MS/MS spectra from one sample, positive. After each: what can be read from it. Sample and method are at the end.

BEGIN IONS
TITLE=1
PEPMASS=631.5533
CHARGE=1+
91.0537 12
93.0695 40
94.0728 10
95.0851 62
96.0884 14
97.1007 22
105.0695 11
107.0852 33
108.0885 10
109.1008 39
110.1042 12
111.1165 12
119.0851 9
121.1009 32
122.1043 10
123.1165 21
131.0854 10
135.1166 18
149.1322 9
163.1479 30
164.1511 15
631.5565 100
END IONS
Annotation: By mass alone: 163.1479 C12H19+, 149.1322 C11H17+, 135.1166 C10H15+, 131.0854 C10H11+, 123.1165 C9H15+, 121.1009 C9H13+, 119.0851 C9H11+, 111.1165 C8H15+, 109.1008 C8H13+, 107.0852 C8H11+, 105.0695 C8H9+, 97.1007 C7H13+, 95.0851 C7H11+, 93.0695 C7H9+, 91.0537 C7H7+. Often a marker: 91.0537 (benzyl or tropylium); isomers are possible. Elutes at 51.7 min.

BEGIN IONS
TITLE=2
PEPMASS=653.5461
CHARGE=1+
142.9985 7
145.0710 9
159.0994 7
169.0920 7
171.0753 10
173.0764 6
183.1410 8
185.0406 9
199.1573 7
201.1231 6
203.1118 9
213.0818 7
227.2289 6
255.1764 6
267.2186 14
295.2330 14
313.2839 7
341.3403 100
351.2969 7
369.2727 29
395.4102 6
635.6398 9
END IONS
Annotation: Composition C43H73O4+; not identified further. Likely class: Glycerolipids. This scan alone may not settle the call. Confidence 0.96. Elutes at 52.0 min.
Assigned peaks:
341.3403 = C22H45O2+

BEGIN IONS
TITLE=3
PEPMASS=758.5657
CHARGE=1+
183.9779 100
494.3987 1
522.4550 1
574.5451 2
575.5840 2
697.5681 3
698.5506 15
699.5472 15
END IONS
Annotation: Tentative composition C42H81NO8P+. This scan alone may not settle the call. Elutes at 52.2 min.

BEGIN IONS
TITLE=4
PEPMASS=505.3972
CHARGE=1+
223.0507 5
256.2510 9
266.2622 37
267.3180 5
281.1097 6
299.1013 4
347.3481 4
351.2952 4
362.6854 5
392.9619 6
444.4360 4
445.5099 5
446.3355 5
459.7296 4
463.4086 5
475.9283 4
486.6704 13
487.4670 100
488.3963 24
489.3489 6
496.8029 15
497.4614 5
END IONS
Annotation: Tentative composition C30H53N2O4+. This scan alone may not settle the call. Elutes at 52.2 min.

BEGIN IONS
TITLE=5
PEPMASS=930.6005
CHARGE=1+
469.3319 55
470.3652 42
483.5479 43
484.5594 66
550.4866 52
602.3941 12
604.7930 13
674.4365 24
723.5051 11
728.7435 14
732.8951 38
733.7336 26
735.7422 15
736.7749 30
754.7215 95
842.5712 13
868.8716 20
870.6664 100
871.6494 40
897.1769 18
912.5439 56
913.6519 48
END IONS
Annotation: Tentative composition C49H89NO13P+. This scan alone may not settle the call. Much of the strong signal is not assigned to this ion. Elutes at 52.2 min.

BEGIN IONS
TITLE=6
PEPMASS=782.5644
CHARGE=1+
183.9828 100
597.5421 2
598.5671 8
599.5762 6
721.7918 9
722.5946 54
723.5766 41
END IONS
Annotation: Tentative composition C44H81NO8P+. Much of the strong signal is not assigned to this ion. Elutes at 52.3 min.

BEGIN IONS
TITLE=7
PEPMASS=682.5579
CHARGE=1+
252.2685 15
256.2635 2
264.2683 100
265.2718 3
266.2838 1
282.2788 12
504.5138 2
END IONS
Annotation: Likely the lipid HexCer 34:1;O2 (C40H77NO8, [M+H-H2O]+). Confidence 0.81. Elutes at 52.3 min.
Assigned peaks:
282.2788 = C18H36NO+
264.2683 = C18H34N+
252.2685 = C17H34N+

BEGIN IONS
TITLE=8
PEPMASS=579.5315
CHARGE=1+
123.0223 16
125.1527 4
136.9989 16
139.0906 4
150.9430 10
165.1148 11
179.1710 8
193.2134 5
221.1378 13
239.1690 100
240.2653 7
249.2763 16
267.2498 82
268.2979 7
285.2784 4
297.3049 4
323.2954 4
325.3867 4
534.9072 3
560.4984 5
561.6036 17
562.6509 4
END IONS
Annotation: Composition C37H71O4+; not identified further. This scan alone may not settle the call. Elutes at 52.4 min.

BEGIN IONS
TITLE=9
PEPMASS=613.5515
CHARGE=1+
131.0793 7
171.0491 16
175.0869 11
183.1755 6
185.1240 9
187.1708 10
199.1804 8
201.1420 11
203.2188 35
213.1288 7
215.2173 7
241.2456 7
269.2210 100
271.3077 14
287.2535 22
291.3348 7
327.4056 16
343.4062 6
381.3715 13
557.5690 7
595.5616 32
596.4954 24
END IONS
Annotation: Tentative composition C41H73O3+. This scan alone may not settle the call. Much of the strong signal is not assigned to this ion. Elutes at 52.6 min.

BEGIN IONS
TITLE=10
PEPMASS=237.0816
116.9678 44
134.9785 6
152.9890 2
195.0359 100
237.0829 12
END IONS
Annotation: Likely calcium adduct ion: CaC8H21O3S+. Confidence 0.93. Elutes at 52.6 min.

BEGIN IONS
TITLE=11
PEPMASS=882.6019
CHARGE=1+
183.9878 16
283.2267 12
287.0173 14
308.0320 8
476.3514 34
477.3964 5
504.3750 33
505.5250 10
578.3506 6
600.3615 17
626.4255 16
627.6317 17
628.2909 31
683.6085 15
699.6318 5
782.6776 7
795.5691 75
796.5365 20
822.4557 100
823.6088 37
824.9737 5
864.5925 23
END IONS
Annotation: Tentative composition C45H89NO13P+. This ion alone may not settle the call. Elutes at 52.6 min.

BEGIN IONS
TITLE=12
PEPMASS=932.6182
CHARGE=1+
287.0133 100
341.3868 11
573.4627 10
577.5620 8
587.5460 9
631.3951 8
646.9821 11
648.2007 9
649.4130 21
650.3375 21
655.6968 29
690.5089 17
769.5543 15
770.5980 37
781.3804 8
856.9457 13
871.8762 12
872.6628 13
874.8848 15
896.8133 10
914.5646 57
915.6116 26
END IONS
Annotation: Tentative composition C49H91NO13P+. Elutes at 52.8 min.

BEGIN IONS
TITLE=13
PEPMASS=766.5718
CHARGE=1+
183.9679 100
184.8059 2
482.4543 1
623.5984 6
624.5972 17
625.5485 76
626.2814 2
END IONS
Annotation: Tentative composition C44H81NO7P+. Much of the strong signal is not assigned to this ion. Elutes at 52.8 min.

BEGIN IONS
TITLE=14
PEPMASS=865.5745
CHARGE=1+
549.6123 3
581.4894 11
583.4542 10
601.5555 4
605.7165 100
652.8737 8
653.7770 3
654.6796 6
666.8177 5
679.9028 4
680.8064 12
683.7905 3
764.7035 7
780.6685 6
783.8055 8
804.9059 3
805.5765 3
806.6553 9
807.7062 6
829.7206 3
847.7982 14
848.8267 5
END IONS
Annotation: Tentative composition C45H86O13P+. This ion alone may not settle the call. Much of the strong signal is not assigned to this ion. Elutes at 52.9 min.

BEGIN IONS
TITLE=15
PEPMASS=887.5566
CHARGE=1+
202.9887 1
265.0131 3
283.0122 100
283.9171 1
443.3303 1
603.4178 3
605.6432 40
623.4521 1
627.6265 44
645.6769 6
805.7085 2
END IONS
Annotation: Likely the lipid PI 36:1 (C45H85O13P, [M+Na]+). Confidence 0.80. Elutes at 53.0 min.
Assigned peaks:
627.6265 = C40H83O4+

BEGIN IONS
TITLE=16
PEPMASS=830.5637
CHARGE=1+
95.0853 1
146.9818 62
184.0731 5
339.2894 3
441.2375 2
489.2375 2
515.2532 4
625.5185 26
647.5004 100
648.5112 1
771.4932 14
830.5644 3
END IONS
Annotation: Ion C46H82NNaO8P+, likely [M+Na]+ of C46H82NO8P; structure open. Likely class: Glycerophospholipids. Confidence 0.78. Elutes at 53.2 min.
Assigned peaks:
830.5644 = C46H82NNaO8P+ precursor
771.4932 = C43H73NaO8P+ (C3H9N lost)
146.9818 = C2H5NaO4P+

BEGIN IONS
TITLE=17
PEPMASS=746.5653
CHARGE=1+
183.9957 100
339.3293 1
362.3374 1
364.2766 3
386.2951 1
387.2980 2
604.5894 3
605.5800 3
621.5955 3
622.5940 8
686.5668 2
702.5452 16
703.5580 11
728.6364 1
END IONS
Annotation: Tentative composition C41H81NO8P+. This scan alone may not settle the call. Elutes at 53.2 min.

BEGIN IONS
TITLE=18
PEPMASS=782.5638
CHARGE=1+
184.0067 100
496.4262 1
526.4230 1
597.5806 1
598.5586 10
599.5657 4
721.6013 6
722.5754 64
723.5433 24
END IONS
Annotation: Tentative composition C44H81NO8P+. Likely class: Glycerophospholipids. This scan alone may not settle the call. Confidence 0.85. Elutes at 53.3 min.

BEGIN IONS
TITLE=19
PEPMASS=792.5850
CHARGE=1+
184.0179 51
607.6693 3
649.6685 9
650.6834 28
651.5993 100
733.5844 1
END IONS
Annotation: Likely the lipid PC 38:4 (C46H84NO8P, [M+H-H2O]+). Confidence 0.72. Elutes at 53.3 min.

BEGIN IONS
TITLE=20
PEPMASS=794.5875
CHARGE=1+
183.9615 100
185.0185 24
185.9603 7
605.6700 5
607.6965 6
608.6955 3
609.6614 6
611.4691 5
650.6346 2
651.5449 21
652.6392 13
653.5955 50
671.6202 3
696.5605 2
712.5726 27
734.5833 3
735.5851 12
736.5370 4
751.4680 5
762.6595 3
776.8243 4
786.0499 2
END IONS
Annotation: Tentative composition C42H85NO10P+. This scan alone may not settle the call. Much of the strong signal is not assigned to this ion. Elutes at 53.5 min.

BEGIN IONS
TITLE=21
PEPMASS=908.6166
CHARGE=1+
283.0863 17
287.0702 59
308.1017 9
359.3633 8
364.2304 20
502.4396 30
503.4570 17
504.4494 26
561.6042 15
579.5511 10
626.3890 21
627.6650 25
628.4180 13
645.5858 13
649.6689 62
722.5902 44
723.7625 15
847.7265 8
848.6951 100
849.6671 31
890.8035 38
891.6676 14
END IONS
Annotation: Tentative composition C47H91NO13P+. This scan alone may not settle the call. Confidence 0.79. Elutes at 53.5 min.
Assigned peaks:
722.5902 = C43H80NO7+ (C4H11O6P lost)
628.4180 = C30H63NO10P+
503.4570 = C30H64O3P+
502.4396 = C29H61NO3P+
287.0702 = C19H11O3+

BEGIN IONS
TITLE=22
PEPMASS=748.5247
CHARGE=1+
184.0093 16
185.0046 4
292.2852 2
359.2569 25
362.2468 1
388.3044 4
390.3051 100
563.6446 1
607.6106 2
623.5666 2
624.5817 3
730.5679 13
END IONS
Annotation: Tentative composition C43H75NO7P+. This scan alone may not settle the call. Confidence 0.67. Elutes at 53.6 min.
Assigned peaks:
359.2569 = C23H35O3+

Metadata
Sample origin: Homo sapiens
Mass spectrometer: LTQ Orbitrap Velos
Study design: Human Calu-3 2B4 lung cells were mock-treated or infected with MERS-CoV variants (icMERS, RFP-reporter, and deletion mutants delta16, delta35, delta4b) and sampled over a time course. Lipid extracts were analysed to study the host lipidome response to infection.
Sample metadata: material: Calu-3 2B4 cells; time: 0 hours; method: lipidomics, positive mode; treatment: icMERS-CoV infection
Data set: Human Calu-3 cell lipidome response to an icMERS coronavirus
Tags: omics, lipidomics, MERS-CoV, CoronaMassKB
